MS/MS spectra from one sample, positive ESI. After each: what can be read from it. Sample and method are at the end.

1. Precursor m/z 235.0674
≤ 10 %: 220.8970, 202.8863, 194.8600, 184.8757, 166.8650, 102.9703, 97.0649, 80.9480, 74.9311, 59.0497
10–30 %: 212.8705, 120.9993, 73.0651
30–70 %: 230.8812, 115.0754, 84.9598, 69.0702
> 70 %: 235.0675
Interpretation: Small ions: 73.0651 C4H9O+, 69.0702 C5H9+. Elutes at 0.5 min.

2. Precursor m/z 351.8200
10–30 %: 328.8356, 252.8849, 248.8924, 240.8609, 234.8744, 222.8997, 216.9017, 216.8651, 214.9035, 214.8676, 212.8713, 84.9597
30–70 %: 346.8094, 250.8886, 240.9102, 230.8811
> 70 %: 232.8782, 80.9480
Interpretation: Reads as inorganic or metal-containing ion. Elutes at 0.5 min.

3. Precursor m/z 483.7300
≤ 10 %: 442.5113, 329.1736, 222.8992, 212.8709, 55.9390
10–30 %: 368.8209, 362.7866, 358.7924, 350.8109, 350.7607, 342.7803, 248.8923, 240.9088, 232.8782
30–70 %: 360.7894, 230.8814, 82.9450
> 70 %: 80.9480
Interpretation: Reads as inorganic or metal-containing ion. Elutes at 0.5 min.

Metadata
Source given for the study: environmental samples
Acquired on: Q Exactive
Preparation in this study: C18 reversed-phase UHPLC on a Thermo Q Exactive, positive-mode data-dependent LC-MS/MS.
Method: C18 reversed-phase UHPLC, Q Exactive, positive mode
Project: EMP 500 Metabolomics
